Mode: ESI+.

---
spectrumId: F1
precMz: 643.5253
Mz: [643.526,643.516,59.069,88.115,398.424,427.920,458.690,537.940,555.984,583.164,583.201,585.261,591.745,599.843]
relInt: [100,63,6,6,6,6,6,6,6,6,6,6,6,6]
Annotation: Tentative composition C39H72NaO5+. This ion alone may not settle the call. Observed at 824 s.

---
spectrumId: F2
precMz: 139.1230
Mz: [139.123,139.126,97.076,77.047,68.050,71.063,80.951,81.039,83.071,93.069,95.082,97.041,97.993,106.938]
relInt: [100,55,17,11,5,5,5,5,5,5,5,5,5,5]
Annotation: Tentative composition C8H15N2+. Observed at 1062 s.

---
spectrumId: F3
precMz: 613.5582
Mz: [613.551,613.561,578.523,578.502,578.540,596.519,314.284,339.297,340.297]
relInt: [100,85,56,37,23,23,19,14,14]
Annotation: Tentative composition C37H74NO5+. What was isolated is the M+1 isotope of that ion. (p = 0.81). Observed at 824 s.

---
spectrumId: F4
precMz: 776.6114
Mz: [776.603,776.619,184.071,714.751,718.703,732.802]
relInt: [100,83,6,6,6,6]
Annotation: Tentative composition C43H87NO8P+. Observed at 807 s.

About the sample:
Organism or sample type: Homo sapiens
Preparation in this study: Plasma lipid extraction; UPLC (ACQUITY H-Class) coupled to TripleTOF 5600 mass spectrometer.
Material: plasma
Clinical group: cervical intraepithelial neoplasia grade 1
Study: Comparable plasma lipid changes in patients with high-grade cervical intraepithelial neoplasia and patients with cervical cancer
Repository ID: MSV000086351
